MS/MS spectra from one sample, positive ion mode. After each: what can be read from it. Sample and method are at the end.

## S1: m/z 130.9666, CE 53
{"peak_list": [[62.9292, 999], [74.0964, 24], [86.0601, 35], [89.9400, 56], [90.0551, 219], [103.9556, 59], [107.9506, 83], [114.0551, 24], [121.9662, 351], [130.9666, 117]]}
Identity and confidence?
Probably not a sample metabolite as such: copper adduct ion, CuC3H4N2+. (p = 0.96). RT = 500 s

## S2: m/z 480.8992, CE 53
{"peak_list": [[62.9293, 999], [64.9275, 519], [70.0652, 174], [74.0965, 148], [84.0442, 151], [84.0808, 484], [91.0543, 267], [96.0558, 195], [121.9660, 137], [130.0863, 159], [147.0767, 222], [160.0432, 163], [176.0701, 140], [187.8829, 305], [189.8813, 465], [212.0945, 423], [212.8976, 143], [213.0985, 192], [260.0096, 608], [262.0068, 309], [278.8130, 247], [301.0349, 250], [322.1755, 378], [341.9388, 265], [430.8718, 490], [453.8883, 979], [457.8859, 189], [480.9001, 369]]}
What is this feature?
Neutral losses: HCN to 453.8883. Low-mass fragments fit 147.0767 C5H11N2O3+, 130.0863 C6H12NO2+, 96.0558 C4H6N3+, 91.0543 C7H7+, 84.0808 C5H10N+, 84.0442 C4H6NO+, 74.0965 C4H12N+, 70.0652 C4H8N+. RT = 498 s

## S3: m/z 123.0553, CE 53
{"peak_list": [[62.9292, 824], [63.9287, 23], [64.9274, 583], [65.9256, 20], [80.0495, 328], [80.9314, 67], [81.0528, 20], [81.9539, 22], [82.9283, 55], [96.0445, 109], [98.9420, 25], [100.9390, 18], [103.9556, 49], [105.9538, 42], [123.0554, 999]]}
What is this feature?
Ion formula C6H7N2O+; adduct and structure open. RT = 503 s

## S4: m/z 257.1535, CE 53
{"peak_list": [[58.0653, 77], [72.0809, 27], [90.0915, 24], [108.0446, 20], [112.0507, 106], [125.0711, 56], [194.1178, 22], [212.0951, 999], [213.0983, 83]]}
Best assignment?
Tentative composition C17H21O2+. This spectrum alone may not be enough to confirm it. Much of the strong signal is not assigned to this ion. RT = 500 s

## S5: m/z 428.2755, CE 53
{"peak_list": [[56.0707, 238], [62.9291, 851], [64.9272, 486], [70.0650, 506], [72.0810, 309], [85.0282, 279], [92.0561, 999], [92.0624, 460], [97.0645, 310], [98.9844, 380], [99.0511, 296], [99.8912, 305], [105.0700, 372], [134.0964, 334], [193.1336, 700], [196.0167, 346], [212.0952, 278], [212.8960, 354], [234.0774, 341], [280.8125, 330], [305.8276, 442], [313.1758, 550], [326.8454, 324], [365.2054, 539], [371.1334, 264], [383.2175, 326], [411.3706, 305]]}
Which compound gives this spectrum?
Neutral losses: C2H7N to 383.2175. Low-mass fragments fit 134.0964 C9H12N+, 105.0700 C8H9+, 97.0645 C6H9O+, 85.0282 C4H5O2+, 72.0810 C4H10N+, 70.0650 C4H8N+. RT = 506 s

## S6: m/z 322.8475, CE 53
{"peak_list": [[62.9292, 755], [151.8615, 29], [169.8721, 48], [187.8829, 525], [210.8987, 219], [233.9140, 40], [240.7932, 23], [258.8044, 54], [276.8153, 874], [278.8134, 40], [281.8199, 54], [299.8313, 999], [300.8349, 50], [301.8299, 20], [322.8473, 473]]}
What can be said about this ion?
Likely inorganic or metal-containing ion. (p = 0.80). RT = 497 s

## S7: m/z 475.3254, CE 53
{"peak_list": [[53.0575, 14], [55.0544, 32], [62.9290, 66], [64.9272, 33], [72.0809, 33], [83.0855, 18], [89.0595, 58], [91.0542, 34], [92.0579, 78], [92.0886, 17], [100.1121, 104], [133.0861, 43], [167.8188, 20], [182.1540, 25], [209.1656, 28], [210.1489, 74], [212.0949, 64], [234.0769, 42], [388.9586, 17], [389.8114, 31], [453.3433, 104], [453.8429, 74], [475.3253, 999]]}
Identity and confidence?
Low-mass fragments fit 133.0861 C6H13O3+, 100.1121 C6H14N+, 91.0542 C7H7+, 89.0595 C4H9O2+, 83.0855 C6H11+, 72.0809 C4H10N+, 55.0544 C4H7+. RT = 498 s

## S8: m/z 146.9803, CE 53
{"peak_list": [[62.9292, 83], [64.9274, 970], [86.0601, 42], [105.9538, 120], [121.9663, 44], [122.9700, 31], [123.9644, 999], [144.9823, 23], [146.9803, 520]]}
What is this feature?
Likely inorganic or metal-containing ion. (p = 0.80). RT = 499 s

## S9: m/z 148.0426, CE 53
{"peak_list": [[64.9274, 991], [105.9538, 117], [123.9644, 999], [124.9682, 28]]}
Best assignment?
Ion formula C5H10NO2S+; adduct and structure open. Possibly formed in the source. Much of the strong signal is not assigned to this ion. The spectrum may be mixed. RT = 503 s

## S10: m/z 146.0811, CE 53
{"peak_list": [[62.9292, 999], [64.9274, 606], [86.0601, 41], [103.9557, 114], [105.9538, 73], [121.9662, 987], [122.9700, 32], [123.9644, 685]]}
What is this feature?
Tentative composition C6H12NO3+. This spectrum alone may not be enough to confirm it. Much of the strong signal is not assigned to this ion. The spectrum may be mixed. RT = 503 s

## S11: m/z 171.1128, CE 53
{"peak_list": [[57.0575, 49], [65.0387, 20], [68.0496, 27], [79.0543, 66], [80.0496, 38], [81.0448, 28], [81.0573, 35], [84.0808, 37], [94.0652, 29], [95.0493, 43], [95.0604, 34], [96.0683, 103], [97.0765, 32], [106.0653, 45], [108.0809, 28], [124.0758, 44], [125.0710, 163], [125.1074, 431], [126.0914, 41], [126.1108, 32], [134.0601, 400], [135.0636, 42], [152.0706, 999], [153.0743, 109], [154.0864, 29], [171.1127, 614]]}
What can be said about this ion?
C8H15N2O2+; most likely C8H14N2O2 as [M+H]+. No structure assigned. RT = 499 s

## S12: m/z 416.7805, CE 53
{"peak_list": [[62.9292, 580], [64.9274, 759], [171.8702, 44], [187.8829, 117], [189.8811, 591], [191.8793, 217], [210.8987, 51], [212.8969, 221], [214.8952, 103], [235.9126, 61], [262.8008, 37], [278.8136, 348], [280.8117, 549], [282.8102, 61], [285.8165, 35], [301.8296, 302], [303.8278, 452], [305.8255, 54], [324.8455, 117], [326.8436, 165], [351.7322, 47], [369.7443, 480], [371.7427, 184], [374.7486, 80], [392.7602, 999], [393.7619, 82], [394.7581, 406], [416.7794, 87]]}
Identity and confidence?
Likely inorganic or metal-containing ion. (p = 0.80). RT = 502 s

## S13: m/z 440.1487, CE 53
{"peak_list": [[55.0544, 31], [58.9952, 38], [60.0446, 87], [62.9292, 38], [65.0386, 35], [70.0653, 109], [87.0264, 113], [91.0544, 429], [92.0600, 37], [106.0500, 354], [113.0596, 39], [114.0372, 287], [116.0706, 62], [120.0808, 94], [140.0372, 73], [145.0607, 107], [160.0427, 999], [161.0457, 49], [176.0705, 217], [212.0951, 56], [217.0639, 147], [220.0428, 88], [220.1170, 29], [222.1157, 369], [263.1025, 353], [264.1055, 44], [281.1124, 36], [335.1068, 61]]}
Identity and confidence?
Tentative composition C19H26N3O7S+. (p = 0.62). RT = 502 s.
Peaks: 60.0446 C2H6NO+; 70.0653 C4H8N+; 87.0264 C4H7S+; 91.0544 C7H7+; 106.0500 C3H8NO3+; 114.0372 C5H8NS+; 116.0706 C5H10NO2+; 120.0808 C8H10N+; 140.0372 C3H10NO3S+; 145.0607 C5H9N2O3+; 160.0427 C6H10NO2S+; 176.0705 C10H10NO2+; 212.0951 C7H18NO4S+; 217.0639 C8H13N2O3S+; 220.0428 C11H10NO2S+; 222.1157 C9H20NO3S+; 263.1025 C13H15N2O4+; 335.1068 C16H19N2O4S+
Structure candidates for C19H25N3O7S [M+H]+, most likely first: CC1(C)SC(C(NC(=O)Cc2ccccc2)C(=O)NC(CO)C(=O)O)NC1C(=O)O (in silico) (11%); CC1(C)SC(C(N=C(O)Cc2ccccc2)C(=O)OCC(N)C(=O)O)NC1C(=O)O (5%); something else (84%)

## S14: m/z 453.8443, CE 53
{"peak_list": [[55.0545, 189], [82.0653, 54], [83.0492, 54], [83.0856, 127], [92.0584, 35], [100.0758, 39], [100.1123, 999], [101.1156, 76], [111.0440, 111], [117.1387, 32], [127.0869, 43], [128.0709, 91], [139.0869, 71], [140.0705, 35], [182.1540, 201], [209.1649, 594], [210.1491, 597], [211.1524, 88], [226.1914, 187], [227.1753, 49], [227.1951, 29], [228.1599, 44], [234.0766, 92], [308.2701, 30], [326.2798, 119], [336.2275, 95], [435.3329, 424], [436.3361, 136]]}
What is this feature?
Low-mass fragments fit 139.0869 C7H11N2O+, 128.0709 C6H10NO2+, 111.0440 C6H7O2+, 100.1123 C6H14N+, 83.0856 C6H11+, 83.0492 C5H7O+, 82.0653 C5H8N+, 55.0545 C4H7+. The spectrum may be mixed. RT = 498 s

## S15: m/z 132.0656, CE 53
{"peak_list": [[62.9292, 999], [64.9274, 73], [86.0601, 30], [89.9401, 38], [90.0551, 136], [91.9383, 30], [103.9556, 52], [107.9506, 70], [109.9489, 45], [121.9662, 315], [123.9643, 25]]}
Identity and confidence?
C5H10NO3+; most likely C5H9NO3 as [M+H]+. No structure assigned. Much of the strong signal is not assigned to this ion. RT = 496 s

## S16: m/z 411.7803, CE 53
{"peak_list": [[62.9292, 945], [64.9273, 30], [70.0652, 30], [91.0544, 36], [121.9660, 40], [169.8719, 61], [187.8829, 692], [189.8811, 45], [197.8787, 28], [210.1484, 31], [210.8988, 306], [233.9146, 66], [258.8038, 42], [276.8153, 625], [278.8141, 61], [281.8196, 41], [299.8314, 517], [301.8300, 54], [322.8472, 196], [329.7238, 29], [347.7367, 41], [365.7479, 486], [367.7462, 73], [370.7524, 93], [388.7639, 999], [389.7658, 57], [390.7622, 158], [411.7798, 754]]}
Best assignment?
Likely inorganic or metal-containing ion. (p = 0.80). RT = 497 s

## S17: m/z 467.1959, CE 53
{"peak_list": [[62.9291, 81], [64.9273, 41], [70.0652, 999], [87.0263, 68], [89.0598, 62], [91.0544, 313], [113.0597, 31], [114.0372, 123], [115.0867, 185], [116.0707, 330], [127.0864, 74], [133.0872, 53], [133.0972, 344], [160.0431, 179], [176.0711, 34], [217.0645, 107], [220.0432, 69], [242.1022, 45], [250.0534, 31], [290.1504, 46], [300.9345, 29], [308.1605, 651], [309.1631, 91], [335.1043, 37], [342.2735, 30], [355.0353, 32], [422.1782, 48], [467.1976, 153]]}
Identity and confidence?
C21H31N4O6S+; most likely C21H30N4O6S as [M+H]+. No structure assigned. (p = 0.83). RT = 494 s.
Peaks: 70.0652 C4H8N+; 87.0263 C4H7S+; 91.0544 C7H7+; 114.0372 C5H8NS+; 115.0867 C5H11N2O+; 116.0707 C5H10NO2+; 127.0864 C6H11N2O+; 133.0972 C5H13N2O2+; 160.0431 C6H10NO2S+; 220.0432 C11H10NO2S+; 242.1022 C11H16NO5+; 290.1504 C15H20N3O3+; 308.1605 C15H22N3O4+; 467.1976 precursor
Structure candidates for C21H30N4O6S [M+H]+, most likely first: CC1(C)SC(C(NC(=O)Cc2ccccc2)C(=O)NCCCC(N)C(=O)O)NC1C(=O)O (in silico) (22%); something else (78%)

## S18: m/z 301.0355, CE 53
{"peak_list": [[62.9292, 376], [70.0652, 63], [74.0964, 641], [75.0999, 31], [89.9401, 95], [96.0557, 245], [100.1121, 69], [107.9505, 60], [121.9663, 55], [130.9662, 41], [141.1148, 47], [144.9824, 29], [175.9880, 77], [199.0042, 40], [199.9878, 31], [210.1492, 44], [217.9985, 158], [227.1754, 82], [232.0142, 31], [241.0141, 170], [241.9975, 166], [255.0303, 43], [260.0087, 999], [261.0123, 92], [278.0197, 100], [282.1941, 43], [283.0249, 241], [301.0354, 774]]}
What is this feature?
Likely metal adduct ion. (p = 0.62). RT = 500 s

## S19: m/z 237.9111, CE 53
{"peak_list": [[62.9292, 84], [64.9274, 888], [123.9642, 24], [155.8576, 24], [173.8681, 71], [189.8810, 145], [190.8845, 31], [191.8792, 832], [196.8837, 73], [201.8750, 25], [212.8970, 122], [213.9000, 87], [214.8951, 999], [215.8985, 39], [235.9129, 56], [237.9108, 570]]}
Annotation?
Likely inorganic or metal-containing ion. (p = 0.80). RT = 500 s

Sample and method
Instrument: Thermo Q Exactive Orbitrap
Sample metadata: method: MS/MS positive mode; run type: pooled QC; chromatography: HILIC; SeQuant ZIC-pHILIC (150 x 4.2 mm, 5 um); material: Cultured cells
Dataset: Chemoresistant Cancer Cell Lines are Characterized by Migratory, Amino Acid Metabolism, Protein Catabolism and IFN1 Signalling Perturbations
